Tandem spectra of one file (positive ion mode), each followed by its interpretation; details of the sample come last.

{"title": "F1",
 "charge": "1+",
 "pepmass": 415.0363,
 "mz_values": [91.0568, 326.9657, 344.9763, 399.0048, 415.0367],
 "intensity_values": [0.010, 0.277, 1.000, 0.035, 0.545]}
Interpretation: Reads as inorganic or metal-containing ion. Estimated probability 0.80. RT = 53.7 min

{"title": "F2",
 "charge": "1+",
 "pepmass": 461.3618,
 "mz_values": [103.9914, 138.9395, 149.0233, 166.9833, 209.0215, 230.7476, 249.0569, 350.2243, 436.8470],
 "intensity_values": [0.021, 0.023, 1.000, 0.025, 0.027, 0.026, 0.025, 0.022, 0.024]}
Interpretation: Ion formula probably C29H49O4+. Estimated probability 0.67. RT = 54.1 min.
Ranked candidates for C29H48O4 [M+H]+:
  1-O-decyl 2-O-undecyl benzene-1,2-dicarboxylate, CCCCCCCCCCCOC(=O)c1ccccc1C(=O)OCCCCCCCCCC: 0.16
  1-O-decyl 2-O-(9-methyldecyl) benzene-1,2-dicarboxylate, CCCCCCCCCCOC(=O)c1ccccc1C(=O)OCCCCCCCCC(C)C: 0.06
  1-O-hexadecyl 2-O-(3-methylbutyl) benzene-1,2-dicarboxylate, CCCCCCCCCCCCCCCCOC(=O)c1ccccc1C(=O)OCCC(C)C: 0.05
  2-O-hexan-3-yl 1-O-pentadecyl benzene-1,2-dicarboxylate, CCCCCCCCCCCCCCCOC(=O)c1ccccc1C(=O)OC(CC)CCC: 0.04
  2-O-(8-methylnonyl) 1-O-undecyl benzene-1,2-dicarboxylate, CCCCCCCCCCCOC(=O)c1ccccc1C(=O)OCCCCCCCC(C)C: 0.04
  none of these: 0.65
Fragment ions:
  149.0233: C8H5O3+

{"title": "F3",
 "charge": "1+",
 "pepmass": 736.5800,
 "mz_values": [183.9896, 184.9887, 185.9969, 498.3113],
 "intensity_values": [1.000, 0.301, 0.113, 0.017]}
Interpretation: Ion formula probably C40H83NO8P+. A better scan would help confirm this. Much of the strong signal is not assigned to this ion. RT = 54.2 min

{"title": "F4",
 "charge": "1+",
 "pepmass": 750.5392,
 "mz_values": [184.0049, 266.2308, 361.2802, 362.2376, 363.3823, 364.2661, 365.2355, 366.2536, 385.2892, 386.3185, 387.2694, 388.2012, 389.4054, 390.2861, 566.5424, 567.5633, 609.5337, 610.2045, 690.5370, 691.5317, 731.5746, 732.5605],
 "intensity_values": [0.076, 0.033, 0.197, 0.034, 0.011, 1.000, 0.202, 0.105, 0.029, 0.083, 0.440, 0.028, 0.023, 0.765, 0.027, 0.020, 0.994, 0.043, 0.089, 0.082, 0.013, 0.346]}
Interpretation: Ion formula C43H77NO7P+; adduct and structure open. A better scan would help confirm this. RT = 54.3 min

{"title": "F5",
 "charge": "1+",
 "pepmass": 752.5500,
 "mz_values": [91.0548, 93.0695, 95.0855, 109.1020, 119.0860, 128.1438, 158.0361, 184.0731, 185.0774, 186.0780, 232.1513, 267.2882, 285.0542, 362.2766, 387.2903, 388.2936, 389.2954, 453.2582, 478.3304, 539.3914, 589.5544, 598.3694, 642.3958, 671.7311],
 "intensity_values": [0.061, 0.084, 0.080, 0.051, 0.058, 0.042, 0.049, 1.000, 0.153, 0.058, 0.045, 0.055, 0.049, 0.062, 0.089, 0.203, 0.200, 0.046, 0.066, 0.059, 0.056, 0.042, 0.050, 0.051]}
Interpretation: Fragments with one fitting formula: 119.0860 C9H11+, 109.1020 C8H13+, 95.0855 C7H11+, 93.0695 C7H9+, 91.0548 C7H7+. RT = 54.5 min

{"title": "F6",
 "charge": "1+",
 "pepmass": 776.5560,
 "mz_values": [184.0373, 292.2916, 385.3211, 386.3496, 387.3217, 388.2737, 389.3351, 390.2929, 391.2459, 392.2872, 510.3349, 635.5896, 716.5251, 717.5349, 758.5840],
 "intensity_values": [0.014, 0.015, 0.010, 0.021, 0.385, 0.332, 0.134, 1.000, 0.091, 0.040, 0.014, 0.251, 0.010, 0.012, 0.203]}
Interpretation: Tentatively the lipid PE 40:5 (C45H80NO8P, [M+H-H2O]+). A better scan would help confirm this. Estimated probability 0.66. RT = 54.8 min

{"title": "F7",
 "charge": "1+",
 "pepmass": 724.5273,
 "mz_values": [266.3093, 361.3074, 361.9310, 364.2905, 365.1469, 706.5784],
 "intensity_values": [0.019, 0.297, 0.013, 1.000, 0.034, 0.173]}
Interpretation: Probably PE 36:3, C41H76NO8P, as [M+H-H2O]+. A better scan would help confirm this. Estimated probability 0.73. RT = 54.9 min

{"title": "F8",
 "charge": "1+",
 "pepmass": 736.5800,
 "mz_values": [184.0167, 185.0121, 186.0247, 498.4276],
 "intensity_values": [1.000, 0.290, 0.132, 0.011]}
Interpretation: Tentatively the lipid PC O-32:0;O (C40H82NO8P, [M+H]+). A better scan would help confirm this. Estimated probability 0.77. RT = 55.2 min.
Fragment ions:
  184.0167: C7H7NO3P+

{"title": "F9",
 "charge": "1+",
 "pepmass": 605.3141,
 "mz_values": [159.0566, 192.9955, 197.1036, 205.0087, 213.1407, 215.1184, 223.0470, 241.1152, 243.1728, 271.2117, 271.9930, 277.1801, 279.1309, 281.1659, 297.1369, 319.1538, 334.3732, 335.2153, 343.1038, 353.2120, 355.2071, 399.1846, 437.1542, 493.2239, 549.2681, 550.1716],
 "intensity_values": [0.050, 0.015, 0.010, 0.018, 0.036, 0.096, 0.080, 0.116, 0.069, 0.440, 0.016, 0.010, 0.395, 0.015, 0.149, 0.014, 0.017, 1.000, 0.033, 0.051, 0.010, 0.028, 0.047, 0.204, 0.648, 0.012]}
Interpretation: Ion formula C33H51O6P2+; adduct and structure open. A better scan would help confirm this. RT = 55.9 min

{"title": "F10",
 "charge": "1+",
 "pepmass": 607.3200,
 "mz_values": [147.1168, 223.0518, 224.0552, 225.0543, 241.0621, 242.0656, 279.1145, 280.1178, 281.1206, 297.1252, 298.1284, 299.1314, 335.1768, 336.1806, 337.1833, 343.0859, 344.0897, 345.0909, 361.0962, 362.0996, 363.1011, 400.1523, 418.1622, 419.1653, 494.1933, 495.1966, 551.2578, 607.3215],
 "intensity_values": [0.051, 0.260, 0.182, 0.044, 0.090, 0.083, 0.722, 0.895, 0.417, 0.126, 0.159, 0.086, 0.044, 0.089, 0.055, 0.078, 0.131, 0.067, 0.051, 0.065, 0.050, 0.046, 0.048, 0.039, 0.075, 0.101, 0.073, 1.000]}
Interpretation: Ion formula probably C33H51O6P2+. The selected precursor is its M+2 isotope peak. RT = 56.0 min

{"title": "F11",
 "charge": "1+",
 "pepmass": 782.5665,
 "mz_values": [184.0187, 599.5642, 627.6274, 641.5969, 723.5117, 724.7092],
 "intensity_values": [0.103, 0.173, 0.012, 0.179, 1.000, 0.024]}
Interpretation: Ion formula probably C44H81NO8P+. Much of the strong signal is not assigned to this ion. RT = 56.7 min

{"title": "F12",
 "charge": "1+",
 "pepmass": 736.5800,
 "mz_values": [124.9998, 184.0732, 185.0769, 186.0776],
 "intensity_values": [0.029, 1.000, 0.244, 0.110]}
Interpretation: Tentatively the lipid PC O-32:0;O (C40H82NO8P, [M+H]+). Estimated probability 0.83. RT = 56.8 min.
Fragment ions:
  184.0732: C5H15NO4P+

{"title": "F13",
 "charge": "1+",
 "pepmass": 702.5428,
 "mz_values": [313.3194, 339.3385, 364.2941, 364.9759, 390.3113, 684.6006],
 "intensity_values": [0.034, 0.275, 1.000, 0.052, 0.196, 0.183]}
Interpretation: Ion formula probably C39H77NO7P+. A better scan would help confirm this. RT = 56.9 min

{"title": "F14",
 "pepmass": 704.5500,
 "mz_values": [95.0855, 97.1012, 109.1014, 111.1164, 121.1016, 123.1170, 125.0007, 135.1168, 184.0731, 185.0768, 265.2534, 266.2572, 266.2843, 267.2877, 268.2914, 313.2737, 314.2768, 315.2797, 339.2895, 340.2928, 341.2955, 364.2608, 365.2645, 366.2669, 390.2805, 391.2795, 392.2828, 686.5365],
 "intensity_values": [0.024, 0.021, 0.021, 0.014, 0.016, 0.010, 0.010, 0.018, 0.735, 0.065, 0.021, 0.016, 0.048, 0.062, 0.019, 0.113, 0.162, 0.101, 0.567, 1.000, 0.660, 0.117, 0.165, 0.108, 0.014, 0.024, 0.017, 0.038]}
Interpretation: Ion formula probably C39H77NO7P+. The selected precursor is its M+2 isotope peak. Estimated probability 0.82. RT = 57.0 min

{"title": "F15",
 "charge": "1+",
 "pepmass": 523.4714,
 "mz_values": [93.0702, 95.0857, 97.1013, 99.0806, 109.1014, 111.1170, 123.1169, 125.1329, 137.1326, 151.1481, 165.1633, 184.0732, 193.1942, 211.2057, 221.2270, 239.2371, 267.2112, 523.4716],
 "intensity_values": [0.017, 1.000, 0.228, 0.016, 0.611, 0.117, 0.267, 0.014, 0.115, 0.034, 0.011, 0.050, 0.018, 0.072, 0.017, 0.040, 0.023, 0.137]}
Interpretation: Ion formula probably C33H63O4+. RT = 57.0 min.
Fragment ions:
  523.4716: C33H63O4+ (precursor)
  211.2057: C14H27O+
  137.1326: C10H17+
  123.1169: C9H15+
  111.1170: C8H15+
  109.1014: C8H13+
  97.1013: C7H13+
  95.0857: C7H11+

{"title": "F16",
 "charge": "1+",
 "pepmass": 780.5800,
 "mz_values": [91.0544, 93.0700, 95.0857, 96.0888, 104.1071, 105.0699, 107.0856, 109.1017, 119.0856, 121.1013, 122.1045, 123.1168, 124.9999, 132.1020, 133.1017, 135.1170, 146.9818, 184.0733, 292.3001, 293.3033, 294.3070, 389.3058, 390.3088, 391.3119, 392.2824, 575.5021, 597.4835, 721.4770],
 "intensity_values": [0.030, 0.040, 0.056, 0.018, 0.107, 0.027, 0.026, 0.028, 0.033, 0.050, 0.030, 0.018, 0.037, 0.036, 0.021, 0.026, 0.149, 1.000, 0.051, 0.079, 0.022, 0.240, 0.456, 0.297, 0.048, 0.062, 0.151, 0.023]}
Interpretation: Fragments with one fitting formula: 104.1071 C5H14NO+, 95.0857 C7H11+. RT = 57.0 min

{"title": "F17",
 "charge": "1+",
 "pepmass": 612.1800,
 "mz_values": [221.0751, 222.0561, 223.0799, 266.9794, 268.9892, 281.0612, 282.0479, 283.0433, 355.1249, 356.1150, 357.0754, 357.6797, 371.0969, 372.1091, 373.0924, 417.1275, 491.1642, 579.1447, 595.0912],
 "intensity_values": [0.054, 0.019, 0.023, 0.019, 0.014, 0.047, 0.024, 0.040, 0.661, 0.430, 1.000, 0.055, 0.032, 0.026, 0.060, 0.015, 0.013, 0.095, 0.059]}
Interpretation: Reads as siloxane background ion. A better scan would help confirm this. Estimated probability 0.93. RT = 57.2 min

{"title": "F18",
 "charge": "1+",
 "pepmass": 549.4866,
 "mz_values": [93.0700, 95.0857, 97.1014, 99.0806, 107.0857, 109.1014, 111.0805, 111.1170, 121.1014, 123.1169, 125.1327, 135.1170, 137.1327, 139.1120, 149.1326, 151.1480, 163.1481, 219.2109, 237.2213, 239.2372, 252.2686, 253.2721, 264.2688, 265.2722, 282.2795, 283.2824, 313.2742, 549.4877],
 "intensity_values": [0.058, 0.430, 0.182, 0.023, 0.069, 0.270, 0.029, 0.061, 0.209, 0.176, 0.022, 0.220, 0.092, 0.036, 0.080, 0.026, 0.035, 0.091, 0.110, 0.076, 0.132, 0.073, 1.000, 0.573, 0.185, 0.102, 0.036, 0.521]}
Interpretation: Ion formula probably C35H65O4+. A better scan would help confirm this. RT = 57.6 min

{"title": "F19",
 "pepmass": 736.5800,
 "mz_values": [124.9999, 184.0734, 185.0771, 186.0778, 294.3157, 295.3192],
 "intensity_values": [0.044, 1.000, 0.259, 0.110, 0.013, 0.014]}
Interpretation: Tentatively the lipid PC O-32:0;O (C40H82NO8P, [M+H]+). Estimated probability 0.83. RT = 57.9 min.
Fragment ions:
  184.0734: C5H15NO4P+
  124.9999: C2H6O4P+

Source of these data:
Sample origin: Mus musculus
Instrument: LTQ Orbitrap Velos
Material: lung
Method: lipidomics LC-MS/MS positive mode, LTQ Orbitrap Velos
Time: 7 days
Project: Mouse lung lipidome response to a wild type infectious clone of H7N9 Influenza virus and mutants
Tags: omics, lipidomics, H7N9
Accession: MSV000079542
